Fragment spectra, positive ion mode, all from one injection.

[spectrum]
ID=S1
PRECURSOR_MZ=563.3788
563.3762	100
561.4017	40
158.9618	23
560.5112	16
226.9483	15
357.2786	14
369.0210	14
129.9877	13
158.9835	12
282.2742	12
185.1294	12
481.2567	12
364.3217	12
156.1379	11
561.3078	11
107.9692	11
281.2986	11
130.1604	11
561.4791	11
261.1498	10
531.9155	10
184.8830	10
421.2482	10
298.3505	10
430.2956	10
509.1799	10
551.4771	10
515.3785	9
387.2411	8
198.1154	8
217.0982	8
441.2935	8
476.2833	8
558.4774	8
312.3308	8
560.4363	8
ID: Mass differences fit CH4S to 515.3785. By mass alone: 130.1604 C8H20N+. Retention 8.6 min.

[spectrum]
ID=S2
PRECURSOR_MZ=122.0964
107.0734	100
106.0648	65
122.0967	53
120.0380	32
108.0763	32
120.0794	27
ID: [M+H]+ of C8H11N; best candidate, uncertain: N,N-Dimethylaniline, CN(C)c1ccccc1. Retention 8.5 min.
Annotated peaks: m/z 122.0967 C8H12N+ (precursor); m/z 106.0648 C7H8N+ loss of CH4
Chance of each structure for C8H11N [M+H]+: N,N-Dimethylaniline, CN(C)c1ccccc1, p=58%; 2,4,6-Trimethylpyridine, Cc1cc(C)nc(C)c1, p=5%; something else, p=37%

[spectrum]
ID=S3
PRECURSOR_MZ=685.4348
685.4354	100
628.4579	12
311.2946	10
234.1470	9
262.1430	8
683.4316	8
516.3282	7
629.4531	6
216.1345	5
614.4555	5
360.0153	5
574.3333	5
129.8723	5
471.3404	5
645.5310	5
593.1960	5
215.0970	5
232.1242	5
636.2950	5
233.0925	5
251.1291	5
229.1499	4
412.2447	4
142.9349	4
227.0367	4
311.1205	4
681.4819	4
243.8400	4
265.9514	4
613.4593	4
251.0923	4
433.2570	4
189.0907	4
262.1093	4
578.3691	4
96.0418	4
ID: Ion formula probably C42H63NaO4P+. This ion alone may not settle the call. Retention 8.5 min.

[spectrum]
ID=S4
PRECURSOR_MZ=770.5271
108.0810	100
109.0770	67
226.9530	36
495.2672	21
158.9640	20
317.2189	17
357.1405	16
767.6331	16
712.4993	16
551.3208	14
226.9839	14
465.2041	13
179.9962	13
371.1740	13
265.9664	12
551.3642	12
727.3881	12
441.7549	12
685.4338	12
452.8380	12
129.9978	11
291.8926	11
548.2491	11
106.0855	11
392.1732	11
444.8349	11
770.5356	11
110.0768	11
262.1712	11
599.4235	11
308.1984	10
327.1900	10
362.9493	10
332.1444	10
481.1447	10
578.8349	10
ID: By mass alone: 109.0770 C6H9N2+, 106.0855 C4H12NO2+. Retention 8.6 min.

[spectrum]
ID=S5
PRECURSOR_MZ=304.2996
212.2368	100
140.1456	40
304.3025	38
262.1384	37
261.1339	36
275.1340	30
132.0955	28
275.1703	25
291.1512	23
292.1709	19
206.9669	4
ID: Ion formula probably C21H38N+. Retention 8.8 min.

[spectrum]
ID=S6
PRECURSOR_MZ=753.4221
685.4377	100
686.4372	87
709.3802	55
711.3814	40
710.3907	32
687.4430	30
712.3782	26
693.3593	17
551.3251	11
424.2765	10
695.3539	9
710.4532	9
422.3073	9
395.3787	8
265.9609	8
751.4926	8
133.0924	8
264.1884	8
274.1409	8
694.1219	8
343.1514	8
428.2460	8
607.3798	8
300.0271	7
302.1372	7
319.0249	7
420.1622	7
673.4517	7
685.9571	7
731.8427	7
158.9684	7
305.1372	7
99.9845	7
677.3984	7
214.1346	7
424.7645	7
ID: Mass differences fit C3H6 to 711.3814. Retention 8.7 min.

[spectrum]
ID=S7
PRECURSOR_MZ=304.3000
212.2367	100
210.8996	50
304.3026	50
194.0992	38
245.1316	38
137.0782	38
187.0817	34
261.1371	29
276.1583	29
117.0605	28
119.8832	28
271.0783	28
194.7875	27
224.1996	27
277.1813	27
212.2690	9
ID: Ion formula probably C21H38N+. Much of the strong signal is not assigned to this ion. Retention 8.5 min.

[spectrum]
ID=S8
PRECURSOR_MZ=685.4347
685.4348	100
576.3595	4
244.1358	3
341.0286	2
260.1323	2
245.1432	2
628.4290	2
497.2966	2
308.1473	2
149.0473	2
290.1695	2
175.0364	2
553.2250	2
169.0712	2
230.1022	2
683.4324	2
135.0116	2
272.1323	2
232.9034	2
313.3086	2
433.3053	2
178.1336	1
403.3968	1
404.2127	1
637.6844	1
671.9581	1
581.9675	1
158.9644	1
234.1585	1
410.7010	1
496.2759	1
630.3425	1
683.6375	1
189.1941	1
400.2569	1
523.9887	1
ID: Composition C42H63NaO4P+; not identified further. This ion alone may not settle the call. Retention 8.6 min.

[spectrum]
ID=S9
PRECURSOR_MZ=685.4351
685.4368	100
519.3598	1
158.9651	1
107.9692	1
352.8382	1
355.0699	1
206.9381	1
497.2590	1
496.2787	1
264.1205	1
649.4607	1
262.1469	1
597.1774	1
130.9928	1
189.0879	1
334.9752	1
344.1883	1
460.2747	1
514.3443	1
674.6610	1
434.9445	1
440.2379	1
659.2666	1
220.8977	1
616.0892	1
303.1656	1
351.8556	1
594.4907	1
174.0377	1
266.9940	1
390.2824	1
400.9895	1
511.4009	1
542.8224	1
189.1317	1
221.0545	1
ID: Composition C42H63NaO4P+; not identified further. This ion alone may not settle the call. Retention 8.6 min.

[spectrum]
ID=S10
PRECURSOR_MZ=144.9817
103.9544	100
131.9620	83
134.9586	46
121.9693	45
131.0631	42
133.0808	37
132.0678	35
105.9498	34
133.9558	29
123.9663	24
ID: Reads as inorganic or metal-containing ion. This scan alone may not settle the call. Retention 8.7 min.

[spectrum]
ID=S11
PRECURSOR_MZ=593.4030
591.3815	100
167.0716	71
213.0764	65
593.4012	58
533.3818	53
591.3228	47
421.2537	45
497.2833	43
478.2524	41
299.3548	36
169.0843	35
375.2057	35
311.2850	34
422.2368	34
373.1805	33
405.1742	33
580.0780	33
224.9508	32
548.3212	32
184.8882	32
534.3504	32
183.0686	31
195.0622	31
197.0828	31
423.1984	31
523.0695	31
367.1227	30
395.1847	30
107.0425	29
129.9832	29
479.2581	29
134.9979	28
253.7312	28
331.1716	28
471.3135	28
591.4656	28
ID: Ion formula probably C32H58NaO8+. This scan alone may not settle the call. Retention 8.4 min.

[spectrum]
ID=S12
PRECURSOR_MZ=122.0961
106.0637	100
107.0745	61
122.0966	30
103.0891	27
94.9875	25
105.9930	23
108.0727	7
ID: [M+H]+ of C8H11N; best candidate, uncertain: N,N-Dimethylaniline, CN(C)c1ccccc1. Likely class: Organonitrogen compounds. Retention 8.8 min.
Annotated peaks: m/z 122.0966 C8H12N+ (precursor); m/z 106.0637 C7H8N+ loss of CH4
Chance of each structure for C8H11N [M+H]+: N,N-Dimethylaniline, CN(C)c1ccccc1, p=69%; 2,4,6-Trimethylpyridine, Cc1cc(C)nc(C)c1, p=6%; something else, p=25%

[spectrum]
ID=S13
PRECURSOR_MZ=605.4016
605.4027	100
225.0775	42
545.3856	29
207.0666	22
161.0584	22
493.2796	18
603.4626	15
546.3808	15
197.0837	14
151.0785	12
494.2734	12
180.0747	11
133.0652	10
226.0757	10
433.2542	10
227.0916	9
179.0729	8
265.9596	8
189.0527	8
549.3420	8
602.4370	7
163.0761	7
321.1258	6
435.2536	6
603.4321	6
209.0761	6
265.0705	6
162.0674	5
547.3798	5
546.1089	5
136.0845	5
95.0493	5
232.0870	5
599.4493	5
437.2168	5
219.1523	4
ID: Ion formula probably C33H58NaO8+. This scan alone may not settle the call. Retention 8.6 min.
Annotated peaks: m/z 605.4027 C33H58NaO8+ (precursor); m/z 549.3420 C29H50NaO8+ loss of C4H8; m/z 493.2796 C25H42NaO8+; m/z 437.2168 C21H34NaO8+; m/z 433.2542 C23H38NaO6+; m/z 225.0775 C11H13O5+; m/z 207.0666 C11H11O4+; m/z 197.0837 C10H13O4+; m/z 189.0527 C9H10NaO3+; m/z 163.0761 C10H11O2+; m/z 133.0652 C9H9O+; m/z 95.0493 C6H7O+

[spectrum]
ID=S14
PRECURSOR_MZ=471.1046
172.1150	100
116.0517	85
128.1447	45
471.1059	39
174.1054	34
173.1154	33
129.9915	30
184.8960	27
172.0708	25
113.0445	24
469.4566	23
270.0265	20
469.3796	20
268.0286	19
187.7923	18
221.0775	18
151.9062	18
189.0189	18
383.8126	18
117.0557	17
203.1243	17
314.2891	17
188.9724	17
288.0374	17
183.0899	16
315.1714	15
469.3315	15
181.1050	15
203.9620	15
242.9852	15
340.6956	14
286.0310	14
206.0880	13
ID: Mass differences fit C8H13NO5 to 268.0286. By mass alone: 128.1447 C8H18N+. Candidate ion formulas, none certain: C14H25N4O10P2+ 0.16. Retention 8.7 min.

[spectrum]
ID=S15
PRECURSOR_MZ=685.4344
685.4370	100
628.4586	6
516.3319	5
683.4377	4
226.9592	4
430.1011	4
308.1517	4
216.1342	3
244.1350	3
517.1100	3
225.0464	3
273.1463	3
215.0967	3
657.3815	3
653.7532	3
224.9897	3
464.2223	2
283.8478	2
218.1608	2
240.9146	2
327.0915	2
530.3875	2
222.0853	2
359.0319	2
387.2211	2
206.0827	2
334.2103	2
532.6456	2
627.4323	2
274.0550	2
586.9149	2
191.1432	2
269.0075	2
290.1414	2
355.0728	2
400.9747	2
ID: Ion formula probably C42H63NaO4P+. This ion alone may not settle the call. Retention 8.5 min.

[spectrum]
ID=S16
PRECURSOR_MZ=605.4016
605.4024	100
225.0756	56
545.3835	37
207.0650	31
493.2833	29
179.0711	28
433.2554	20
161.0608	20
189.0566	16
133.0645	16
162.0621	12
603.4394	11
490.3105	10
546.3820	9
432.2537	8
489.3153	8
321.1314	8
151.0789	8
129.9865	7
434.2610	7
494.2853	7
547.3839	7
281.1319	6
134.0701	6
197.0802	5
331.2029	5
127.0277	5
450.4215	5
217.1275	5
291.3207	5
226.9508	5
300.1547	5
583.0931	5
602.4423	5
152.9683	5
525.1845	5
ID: Ion formula probably C33H58NaO8+. Retention 8.6 min.
Annotated peaks: m/z 605.4024 C33H58NaO8+ (precursor); m/z 545.3835 C31H54NaO6+ loss of C2H4O2; m/z 493.2833 C25H42NaO8+; m/z 489.3153 C27H46NaO6+; m/z 433.2554 C23H38NaO6+; m/z 189.0566 C11H9O3+; m/z 179.0711 C10H11O3+; m/z 161.0608 C10H9O2+; m/z 152.9683 C2HO8+

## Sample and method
Acquired on: maXis
Preparation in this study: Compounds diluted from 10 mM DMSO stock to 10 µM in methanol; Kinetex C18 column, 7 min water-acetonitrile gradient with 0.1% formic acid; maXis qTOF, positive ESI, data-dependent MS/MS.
This injection: method: Bruker maXis qTOF, positive ESI, C18 reversed phase LC-MS/MS; run type: standard; material: natural product library compound MLS000697723
Dataset: NIH Natural Products Library
MassIVE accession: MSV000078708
